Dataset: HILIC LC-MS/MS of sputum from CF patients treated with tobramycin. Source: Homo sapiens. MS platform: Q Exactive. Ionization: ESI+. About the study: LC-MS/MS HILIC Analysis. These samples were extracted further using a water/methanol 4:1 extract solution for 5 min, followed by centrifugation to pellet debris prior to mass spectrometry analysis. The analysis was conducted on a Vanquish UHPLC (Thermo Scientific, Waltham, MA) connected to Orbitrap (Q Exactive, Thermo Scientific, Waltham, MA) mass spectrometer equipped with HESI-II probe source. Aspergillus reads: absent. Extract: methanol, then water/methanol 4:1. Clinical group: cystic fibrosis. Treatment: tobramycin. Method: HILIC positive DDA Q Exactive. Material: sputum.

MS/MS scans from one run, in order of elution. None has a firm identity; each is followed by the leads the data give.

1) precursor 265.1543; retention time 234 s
120.0807	100	C8H10N+
121.0842	11
181.0659	2
249.1962	9
Annotation: Tentatively Phenylalanylvaline, CC(C)C(NC(=O)C(N)Cc1ccccc1)C(=O)O or a related isomer (C14H20N2O3, [M+H]+).
Candidates for C14H20N2O3 [M+H]+, with the chance of each: Phenylalanylvaline, CC(C)C(NC(=O)C(N)Cc1ccccc1)C(=O)O, p=0.38 | not listed, p=0.62

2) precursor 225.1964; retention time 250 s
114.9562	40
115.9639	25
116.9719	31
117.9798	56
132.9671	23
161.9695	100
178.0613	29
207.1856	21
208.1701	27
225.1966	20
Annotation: Tentative composition C13H25N2O+. This ion alone may not settle the call. Some main peaks are unassigned, so the spectrum may be mixed.

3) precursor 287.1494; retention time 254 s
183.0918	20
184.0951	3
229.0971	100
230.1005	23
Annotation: Tentative formulas, best first: C15H19N4O2+ (79% of fragment height).

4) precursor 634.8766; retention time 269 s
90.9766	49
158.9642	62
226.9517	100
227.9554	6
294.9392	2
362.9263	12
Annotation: Likely inorganic or metal-containing ion.

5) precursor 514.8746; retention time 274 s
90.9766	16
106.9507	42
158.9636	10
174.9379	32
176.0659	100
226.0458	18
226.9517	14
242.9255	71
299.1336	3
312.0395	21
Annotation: Likely inorganic or metal-containing ion.

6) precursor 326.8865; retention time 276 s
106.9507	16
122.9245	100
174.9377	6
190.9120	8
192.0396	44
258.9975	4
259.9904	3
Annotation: Likely inorganic or metal-containing ion.

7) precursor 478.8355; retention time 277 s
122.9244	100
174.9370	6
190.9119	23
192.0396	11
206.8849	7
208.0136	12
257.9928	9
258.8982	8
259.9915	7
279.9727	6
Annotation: Likely inorganic or metal-containing ion.

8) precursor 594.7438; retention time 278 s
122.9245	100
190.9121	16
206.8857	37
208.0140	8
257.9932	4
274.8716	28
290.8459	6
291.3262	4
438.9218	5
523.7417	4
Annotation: Likely inorganic or metal-containing ion.

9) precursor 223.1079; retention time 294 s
113.9636	4
120.0808	100	C8H10N+
121.0844	10
122.0269	3
141.9586	3
155.9743	4
159.9693	4
166.0865	23	C9H12NO2+
177.1026	9	C10H13N2O+
177.9566	3
Annotation: [M+H]+ of C11H14N2O3; probably Glycyl-phenylalanine, NCC(=O)NC(Cc1ccccc1)C(=O)O or a near isomer.
Candidates for C11H14N2O3 [M+H]+, with the chance of each: Glycyl-phenylalanine, NCC(=O)NC(Cc1ccccc1)C(=O)O, p=0.87 | not listed, p=0.13

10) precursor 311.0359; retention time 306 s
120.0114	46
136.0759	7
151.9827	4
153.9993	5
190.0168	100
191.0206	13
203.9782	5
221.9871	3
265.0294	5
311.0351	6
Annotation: Tentative formulas, best first: C9H15N2O6S2+ (73% of fragment height). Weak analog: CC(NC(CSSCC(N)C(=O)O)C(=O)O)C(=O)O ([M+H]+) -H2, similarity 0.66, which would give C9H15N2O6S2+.

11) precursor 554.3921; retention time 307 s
86.0964	8	C5H12N+
88.8972	4
104.1069	72	C5H14NO+
125.0001	5	C2H6O4P+
173.0807	3
184.0733	100	C5H15NO4P+
296.0118	4
478.3289	8	C24H49NO6P+
496.3392	45	C24H51NO7P+
497.3442	18
Annotation: C26H57N3O7P+; most likely C26H53N2O7P as [M+NH4]+. No structure assigned.

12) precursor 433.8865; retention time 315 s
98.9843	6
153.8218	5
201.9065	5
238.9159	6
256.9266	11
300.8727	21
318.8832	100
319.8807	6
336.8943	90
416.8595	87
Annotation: Likely inorganic or metal-containing ion.

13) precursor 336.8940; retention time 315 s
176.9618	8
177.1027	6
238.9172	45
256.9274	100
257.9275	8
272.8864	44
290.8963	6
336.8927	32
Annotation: Likely inorganic or metal-containing ion.

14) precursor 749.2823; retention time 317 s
84.0441	8	C4H6NO+
126.0549	39	C6H8NO2+
138.0552	61	C7H8NO2+
168.0655	31	C8H10NO3+
186.0761	23	C8H12NO4+
204.0868	100	C8H14NO5+
251.8397	6
336.1297	6	C13H22NO9+
366.1397	6	C14H24NO10+
726.1633	6
Annotation: Tentatively CC(=O)NC1C(OC2C(CO)OC(OC3C(O)C(CO)OC(O)C3NC(C)=O)C(O)C2O)OC(CO)C(OC2OC(CO)C(O)C(O)C2O)C1O or a related isomer (C28H48N2O21, [M+H]+). Class: Organooxygen compounds.

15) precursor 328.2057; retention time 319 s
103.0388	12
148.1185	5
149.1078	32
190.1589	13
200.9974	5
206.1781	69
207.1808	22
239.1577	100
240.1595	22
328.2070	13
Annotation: By mass alone: 149.1078 C9H13N2+, 103.0388 C4H7O3+. Tentative formulas, best first: C16H30N3O2S+ (61% of fragment height).

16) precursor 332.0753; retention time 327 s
81.0337	13	C5H5O+
91.0543	3
136.0618	100	C5H6N5+ protonated adenine
137.0465	4
137.0656	4
148.1685	2
149.0600	8
Annotation: [M+H]+ of C10H14N5O6P, probably Deoxyadenosine monophosphate, Nc1ncnc2c1ncn2C1CC(O)C(COP(=O)(O)O)O1.
Candidates for C10H14N5O6P [M+H]+, with the chance of each: Deoxyadenosine monophosphate, Nc1ncnc2c1ncn2C1CC(O)C(COP(=O)(O)O)O1, p=0.73 | not listed, p=0.27

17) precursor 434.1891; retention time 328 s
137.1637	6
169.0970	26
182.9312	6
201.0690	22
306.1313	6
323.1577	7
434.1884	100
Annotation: By mass alone: 169.0970 C8H13N2O2+. Tentative formulas, best first: C25H28N3O2S+ (76% of fragment height).

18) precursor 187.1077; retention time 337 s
88.0217	3
116.0705	42	C5H10NO2+
116.9518	3
117.0740	4
117.9591	2
118.9676	4
119.9752	11
134.9620	2
163.9643	2
187.1078	100	precursor
Annotation: Tentatively Alanyl-proline, CC(N)C(=O)N1CCCC1C(=O)O or a related isomer (C8H14N2O3, [M+H]+).
Candidates for C8H14N2O3 [M+H]+, with the chance of each: Alanyl-proline, CC(N)C(=O)N1CCCC1C(=O)O, p=0.55 | 1-[2-(methylamino)acetyl]pyrrolidine-2-carboxylic acid, CNCC(=O)N1CCCC1C(=O)O, p=0.08 | not listed, p=0.37

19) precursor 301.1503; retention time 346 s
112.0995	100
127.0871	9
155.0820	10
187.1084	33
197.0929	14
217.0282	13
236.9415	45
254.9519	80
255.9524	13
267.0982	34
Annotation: Ion formula C12H21N4O5+; adduct and structure open. A better scan would help confirm this. Some main peaks are unassigned, so the spectrum may be mixed.

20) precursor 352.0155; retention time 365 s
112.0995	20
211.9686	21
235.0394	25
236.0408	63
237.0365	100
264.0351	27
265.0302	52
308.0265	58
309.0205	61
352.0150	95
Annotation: Precursor loses CO2 to 308.0265.

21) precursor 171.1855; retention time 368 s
84.9598	9
89.0708	6
100.1120	100	C6H14N+
101.1154	11
113.1074	3
128.1440	5	C8H18N+
142.1465	11
171.1857	7	precursor
Annotation: C10H23N2+; most likely C10H22N2 as [M+H]+. No structure assigned.

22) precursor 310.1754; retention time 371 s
98.0601	15	C5H8NO+
116.0706	19	C5H10NO2+
121.0287	2
126.0549	23	C6H8NO2+
167.1180	4	C9H15N2O+
195.1128	18	C10H15N2O2+
196.1160	2
213.1233	100	C10H17N2O3+
214.1271	13
310.1751	44	precursor
Annotation: [M+H]+ of C15H23N3O4; probably Pro-Pro-Pro, O=C(O)C1CCCN1C(=O)C1CCCN1C(=O)C1CCCN1 or a near isomer.
Candidates for C15H23N3O4 [M+H]+, with the chance of each: Pro-Pro-Pro, O=C(O)C1CCCN1C(=O)C1CCCN1C(=O)C1CCCN1, p=0.76 | not listed, p=0.24

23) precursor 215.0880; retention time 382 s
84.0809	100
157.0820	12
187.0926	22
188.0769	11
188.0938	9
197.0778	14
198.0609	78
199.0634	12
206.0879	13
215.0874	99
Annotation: Precursor loses NH3 to 198.0609, H2O to 197.0778, HCN to 188.0769, CO to 187.0926.

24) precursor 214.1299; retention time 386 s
84.0810	23	C5H10N+
84.9594	11
100.1121	14	C6H14N+
110.0713	42	C5H8N3+
156.0768	100	C6H10N3O2+
157.0809	5
173.0600	20
187.0930	7
197.0787	5
198.0612	23
Annotation: Tentative composition C8H16N5O2+. This ion alone may not settle the call.

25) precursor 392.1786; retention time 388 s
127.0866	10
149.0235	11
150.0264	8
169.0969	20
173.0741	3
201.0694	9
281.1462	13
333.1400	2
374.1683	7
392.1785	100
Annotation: Precursor loses H2O to 374.1683. By mass alone: 169.0969 C8H13N2O2+, 127.0866 C6H11N2O+.

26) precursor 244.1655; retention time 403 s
84.0808	100	C5H10N+
85.0845	4
101.1075	13	C5H13N2+
116.0706	14	C5H10NO2+
129.1021	13	C6H13N2O+
147.1131	14	C6H15N2O2+
209.1290	5	C11H17N2O2+
226.1556	6	C11H20N3O2+
227.1391	5	C11H19N2O3+
244.1650	28	precursor
Annotation: Tentatively Lysylproline, NCCCCC(N)C(=O)N1CCCC1C(=O)O or a related isomer (C11H21N3O3, [M+H]+). Class: Carboxylic acids and derivatives.
Candidates for C11H21N3O3 [M+H]+, with the chance of each: Lysylproline, NCCCCC(N)C(=O)N1CCCC1C(=O)O, p=0.66 | not listed, p=0.34

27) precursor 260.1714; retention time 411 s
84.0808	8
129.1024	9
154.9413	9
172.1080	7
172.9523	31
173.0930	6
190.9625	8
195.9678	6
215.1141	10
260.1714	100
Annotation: Precursor loses C2H7N to 215.1141. By mass alone: 172.1080 C7H14N3O2+, 129.1024 C6H13N2O+, 84.0808 C5H10N+. Possible markers: 84.0808 (lysine or pipecolate immonium).

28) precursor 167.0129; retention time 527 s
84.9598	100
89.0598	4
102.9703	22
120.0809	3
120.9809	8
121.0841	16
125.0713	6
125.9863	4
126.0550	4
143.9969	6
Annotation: Likely inorganic or metal-containing ion.

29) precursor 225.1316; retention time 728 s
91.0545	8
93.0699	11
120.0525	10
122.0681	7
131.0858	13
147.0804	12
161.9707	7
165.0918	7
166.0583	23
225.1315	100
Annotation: Tentative composition C12H18NO3+. The selected precursor is its M+1 isotope peak.

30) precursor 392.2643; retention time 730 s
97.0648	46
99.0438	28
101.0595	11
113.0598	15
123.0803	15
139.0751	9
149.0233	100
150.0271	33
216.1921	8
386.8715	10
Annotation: By mass alone: 123.0803 C8H11O+, 113.0598 C6H9O2+, 101.0595 C5H9O2+, 99.0438 C5H7O2+, 97.0648 C6H9O+.

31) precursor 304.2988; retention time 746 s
90.9765	4
91.0542	45	C7H7+
93.9305	3
149.1714	3
212.2371	21	C14H30N+
213.2384	4
304.2992	100	precursor
Annotation: Tentatively Benzododecinium, CCCCCCCCCCCC[N+](C)(C)Cc1ccccc1 or a related isomer (C21H38N, [M]+).
Candidates for C21H38N [M]+, with the chance of each: Benzododecinium, CCCCCCCCCCCC[N+](C)(C)Cc1ccccc1, p=0.51 | not listed, p=0.49

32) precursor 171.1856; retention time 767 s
89.0709	16
100.1120	100	C6H14N+
101.1156	7
142.1463	5
171.1855	7	precursor
Annotation: C10H23N2+; most likely C10H22N2 as [M+H]+. No structure assigned.

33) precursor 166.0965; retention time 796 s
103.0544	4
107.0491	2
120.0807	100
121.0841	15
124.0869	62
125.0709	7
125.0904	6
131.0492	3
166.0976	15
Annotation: C8H12N3O+; most likely C8H11N3O as [M+H]+. No structure assigned.
